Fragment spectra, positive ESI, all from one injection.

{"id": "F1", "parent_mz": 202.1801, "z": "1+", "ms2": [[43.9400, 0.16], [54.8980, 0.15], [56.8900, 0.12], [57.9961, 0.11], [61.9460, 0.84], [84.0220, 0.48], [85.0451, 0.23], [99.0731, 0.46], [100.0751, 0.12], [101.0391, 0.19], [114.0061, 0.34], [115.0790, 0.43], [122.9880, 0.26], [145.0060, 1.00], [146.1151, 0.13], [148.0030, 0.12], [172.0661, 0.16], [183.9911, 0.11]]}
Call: Ion formula probably C11H24NO2+. Observed at 4.9 min.

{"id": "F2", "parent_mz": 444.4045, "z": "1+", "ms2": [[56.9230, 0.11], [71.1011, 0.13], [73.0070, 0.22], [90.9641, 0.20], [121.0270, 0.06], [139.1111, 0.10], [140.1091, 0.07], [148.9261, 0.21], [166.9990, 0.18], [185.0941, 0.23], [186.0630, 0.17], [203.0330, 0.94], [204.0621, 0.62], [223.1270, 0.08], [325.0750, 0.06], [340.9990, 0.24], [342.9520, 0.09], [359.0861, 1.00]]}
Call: Ion formula probably C26H54NO4+. Much of the strong signal is not assigned to this ion. Observed at 4.8 min.

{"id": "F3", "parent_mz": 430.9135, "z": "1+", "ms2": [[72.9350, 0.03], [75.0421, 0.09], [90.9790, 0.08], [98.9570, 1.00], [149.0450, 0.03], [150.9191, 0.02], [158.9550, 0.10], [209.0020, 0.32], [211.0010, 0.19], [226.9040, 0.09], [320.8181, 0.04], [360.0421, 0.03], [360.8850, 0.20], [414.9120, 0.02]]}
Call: Likely inorganic or metal-containing ion. A better scan would help confirm this. (p = 0.76). Observed at 4.8 min.

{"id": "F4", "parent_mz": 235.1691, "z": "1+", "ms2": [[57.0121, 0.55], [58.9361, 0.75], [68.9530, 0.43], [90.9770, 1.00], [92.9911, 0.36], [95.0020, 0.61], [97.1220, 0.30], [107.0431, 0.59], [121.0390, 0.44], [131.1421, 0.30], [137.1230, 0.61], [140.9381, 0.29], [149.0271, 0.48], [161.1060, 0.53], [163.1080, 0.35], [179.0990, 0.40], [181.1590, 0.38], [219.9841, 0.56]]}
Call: Ion formula probably C15H23O2+. Much of the strong signal is not assigned to this ion. Observed at 4.8 min.

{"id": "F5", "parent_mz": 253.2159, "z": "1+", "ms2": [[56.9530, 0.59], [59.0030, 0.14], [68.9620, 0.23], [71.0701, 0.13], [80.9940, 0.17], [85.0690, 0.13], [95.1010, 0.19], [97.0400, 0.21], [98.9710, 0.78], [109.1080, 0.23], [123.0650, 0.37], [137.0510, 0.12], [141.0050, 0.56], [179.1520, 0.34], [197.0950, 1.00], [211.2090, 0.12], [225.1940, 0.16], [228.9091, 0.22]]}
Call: No annotation. Observed at 4.8 min.

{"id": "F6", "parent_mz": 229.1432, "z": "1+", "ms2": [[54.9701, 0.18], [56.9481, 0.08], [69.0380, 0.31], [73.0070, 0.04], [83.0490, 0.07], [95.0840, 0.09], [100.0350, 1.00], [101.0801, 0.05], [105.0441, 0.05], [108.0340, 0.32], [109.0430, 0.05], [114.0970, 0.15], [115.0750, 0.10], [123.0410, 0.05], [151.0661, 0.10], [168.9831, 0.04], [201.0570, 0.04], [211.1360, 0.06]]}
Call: Ion formula probably C12H21O4+. This spectrum alone may not be enough to confirm it. Much of the strong signal is not assigned to this ion. Observed at 4.8 min.

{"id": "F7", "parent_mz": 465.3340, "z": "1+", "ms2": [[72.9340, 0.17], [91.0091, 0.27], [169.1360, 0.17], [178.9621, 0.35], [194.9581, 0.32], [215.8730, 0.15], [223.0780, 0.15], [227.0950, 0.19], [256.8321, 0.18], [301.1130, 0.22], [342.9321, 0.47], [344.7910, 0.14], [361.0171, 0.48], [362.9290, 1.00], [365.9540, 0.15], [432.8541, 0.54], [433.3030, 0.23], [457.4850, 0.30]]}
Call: Ion formula probably C26H50KO4+. This ion alone may not settle the call. Much of the strong signal is not assigned to this ion. Observed at 4.9 min.

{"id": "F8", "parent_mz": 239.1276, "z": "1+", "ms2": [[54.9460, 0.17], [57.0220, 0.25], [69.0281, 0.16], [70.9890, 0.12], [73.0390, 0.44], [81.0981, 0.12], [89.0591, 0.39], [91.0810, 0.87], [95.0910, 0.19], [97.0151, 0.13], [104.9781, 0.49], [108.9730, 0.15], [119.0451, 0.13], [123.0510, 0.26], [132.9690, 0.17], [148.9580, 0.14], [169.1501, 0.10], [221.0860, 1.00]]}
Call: Unassigned. Observed at 4.7 min.

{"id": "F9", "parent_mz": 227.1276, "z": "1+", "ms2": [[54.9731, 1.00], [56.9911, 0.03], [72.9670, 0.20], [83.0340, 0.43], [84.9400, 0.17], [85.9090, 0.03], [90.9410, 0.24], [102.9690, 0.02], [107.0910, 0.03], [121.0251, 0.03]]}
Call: Composition C12H19O4+; not identified further. A better scan would help confirm this. Much of the strong signal is not assigned to this ion. Observed at 4.9 min.

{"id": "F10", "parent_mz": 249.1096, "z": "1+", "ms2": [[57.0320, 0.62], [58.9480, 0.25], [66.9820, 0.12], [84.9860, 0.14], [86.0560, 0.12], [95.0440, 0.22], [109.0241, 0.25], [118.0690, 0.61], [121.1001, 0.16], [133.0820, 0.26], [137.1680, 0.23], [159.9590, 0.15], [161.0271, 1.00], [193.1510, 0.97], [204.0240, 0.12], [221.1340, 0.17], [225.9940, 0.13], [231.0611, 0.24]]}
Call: Ion formula probably C12H18NaO4+. This ion alone may not settle the call. Much of the strong signal is not assigned to this ion. Observed at 4.9 min.

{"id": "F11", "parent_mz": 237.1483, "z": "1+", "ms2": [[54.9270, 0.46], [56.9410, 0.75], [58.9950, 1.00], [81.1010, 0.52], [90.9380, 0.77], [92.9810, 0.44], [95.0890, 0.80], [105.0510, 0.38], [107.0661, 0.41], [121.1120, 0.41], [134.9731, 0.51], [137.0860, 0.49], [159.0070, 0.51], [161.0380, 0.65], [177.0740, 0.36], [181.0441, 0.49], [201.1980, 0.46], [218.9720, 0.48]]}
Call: Not annotated. Observed at 4.7 min.

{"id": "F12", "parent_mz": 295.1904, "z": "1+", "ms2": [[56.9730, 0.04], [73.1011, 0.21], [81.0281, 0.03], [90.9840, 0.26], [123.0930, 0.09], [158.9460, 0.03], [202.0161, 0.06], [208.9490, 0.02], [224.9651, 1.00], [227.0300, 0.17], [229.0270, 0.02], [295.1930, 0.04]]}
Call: Likely siloxane background ion. A better scan would help confirm this. (p = 0.93). Observed at 4.9 min.

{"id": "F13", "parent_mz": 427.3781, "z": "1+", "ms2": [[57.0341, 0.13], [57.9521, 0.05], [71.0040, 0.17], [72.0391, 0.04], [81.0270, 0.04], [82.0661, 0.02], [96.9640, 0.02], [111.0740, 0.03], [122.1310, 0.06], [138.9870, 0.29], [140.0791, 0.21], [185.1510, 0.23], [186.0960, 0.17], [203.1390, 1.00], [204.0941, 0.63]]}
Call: Ion formula probably C26H51O4+. A better scan would help confirm this. Much of the strong signal is not assigned to this ion. Observed at 4.8 min.

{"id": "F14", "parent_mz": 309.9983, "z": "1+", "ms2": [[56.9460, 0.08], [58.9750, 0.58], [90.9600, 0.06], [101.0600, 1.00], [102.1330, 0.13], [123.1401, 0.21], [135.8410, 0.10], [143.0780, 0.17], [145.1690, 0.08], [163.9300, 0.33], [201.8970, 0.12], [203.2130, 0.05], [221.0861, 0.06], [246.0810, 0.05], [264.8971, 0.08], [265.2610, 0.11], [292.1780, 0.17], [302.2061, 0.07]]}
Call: Not annotated. Observed at 4.9 min.

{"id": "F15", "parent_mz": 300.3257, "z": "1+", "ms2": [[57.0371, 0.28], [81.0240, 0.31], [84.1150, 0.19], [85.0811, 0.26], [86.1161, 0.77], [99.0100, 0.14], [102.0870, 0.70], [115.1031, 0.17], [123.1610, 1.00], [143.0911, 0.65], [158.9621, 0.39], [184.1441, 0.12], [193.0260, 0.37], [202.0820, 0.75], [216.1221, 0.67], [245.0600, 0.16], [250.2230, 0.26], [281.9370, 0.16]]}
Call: Unassigned. Observed at 4.8 min.

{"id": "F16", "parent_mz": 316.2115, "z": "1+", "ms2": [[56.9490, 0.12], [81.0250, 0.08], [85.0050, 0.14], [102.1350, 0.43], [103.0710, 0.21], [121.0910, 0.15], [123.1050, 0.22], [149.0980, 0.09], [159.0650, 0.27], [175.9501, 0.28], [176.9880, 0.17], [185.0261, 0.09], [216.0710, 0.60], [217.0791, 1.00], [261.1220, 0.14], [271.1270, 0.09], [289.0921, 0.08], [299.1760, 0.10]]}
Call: Composition C16H30NO5+; not identified further. A better scan would help confirm this. Much of the strong signal is not assigned to this ion. Observed at 4.8 min.

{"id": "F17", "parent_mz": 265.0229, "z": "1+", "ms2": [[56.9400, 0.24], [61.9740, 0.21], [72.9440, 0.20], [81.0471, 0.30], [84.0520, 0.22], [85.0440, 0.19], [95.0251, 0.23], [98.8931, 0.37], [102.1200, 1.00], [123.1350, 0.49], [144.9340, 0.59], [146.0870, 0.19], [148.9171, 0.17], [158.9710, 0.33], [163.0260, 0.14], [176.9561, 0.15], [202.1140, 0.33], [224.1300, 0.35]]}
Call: Not annotated. Observed at 4.7 min.

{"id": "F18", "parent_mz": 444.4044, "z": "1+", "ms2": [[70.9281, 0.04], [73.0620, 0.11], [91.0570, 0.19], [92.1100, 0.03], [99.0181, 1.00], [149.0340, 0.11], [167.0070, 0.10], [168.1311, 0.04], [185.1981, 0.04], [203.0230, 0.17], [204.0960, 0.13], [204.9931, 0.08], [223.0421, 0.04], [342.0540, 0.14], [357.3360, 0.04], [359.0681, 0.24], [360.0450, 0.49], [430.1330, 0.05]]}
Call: Ion formula probably C26H54NO4+. Much of the strong signal is not assigned to this ion. Observed at 4.8 min.

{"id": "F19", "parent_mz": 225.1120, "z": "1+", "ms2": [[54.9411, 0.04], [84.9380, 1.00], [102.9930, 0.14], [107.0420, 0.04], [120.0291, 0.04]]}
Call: Composition C12H17O4+; not identified further. A better scan would help confirm this. Much of the strong signal is not assigned to this ion. Observed at 4.9 min.

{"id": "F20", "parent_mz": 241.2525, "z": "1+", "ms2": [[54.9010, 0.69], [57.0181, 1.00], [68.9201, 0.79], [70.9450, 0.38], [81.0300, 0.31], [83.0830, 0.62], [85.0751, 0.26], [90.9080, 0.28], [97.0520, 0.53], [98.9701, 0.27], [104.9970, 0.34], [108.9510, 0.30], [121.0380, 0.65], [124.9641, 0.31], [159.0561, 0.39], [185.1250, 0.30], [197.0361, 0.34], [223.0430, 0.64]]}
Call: Unknown. Observed at 4.9 min.

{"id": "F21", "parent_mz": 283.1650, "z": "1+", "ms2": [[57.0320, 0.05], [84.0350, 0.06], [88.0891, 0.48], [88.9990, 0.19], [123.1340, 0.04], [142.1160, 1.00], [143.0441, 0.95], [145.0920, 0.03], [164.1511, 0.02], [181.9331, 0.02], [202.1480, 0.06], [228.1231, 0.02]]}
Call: Ion formula probably C14H23N2O4+. A better scan would help confirm this. Observed at 4.9 min.

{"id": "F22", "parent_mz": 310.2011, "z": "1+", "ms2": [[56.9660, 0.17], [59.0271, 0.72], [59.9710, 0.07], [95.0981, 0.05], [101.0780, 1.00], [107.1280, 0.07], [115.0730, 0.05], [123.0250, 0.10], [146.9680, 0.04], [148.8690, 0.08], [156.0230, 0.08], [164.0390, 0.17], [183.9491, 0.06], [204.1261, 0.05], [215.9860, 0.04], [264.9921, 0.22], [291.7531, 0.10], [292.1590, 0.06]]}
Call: Ion formula probably C17H28NO4+. Much of the strong signal is not assigned to this ion. Observed at 4.8 min.

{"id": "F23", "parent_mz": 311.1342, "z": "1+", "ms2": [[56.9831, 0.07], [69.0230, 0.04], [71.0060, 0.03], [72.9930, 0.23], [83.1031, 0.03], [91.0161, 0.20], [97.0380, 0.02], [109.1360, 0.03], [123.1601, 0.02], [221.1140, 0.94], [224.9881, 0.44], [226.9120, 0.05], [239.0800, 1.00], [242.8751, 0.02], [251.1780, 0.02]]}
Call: Likely siloxane background ion. A better scan would help confirm this. (p = 0.93). Observed at 4.8 min.

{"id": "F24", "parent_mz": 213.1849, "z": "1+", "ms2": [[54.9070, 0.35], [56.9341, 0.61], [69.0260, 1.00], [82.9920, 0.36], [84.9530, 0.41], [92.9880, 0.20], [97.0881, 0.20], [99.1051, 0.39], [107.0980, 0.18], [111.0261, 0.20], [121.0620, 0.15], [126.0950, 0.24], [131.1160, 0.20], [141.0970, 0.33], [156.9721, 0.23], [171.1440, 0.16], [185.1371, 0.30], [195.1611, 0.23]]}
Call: Ion formula probably C13H25O2+. Much of the strong signal is not assigned to this ion. Observed at 4.9 min.

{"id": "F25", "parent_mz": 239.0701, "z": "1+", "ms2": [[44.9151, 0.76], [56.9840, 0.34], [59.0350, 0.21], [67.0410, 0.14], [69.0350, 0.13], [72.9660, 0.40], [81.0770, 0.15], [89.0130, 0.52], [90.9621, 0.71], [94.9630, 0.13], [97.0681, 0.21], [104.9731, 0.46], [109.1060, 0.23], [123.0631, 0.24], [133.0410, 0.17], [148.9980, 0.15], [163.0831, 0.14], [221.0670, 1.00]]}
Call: Not annotated. Observed at 4.8 min.

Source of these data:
Source: Homo sapiens
Acquired on: Orbitrap Eclipse
Method: MS/MS in quadrupole linear ion trap
Material: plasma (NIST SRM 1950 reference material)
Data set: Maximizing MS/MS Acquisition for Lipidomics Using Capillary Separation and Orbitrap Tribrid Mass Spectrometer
Tags: lipidomics, nanoLC, tribrid instrument
Accession: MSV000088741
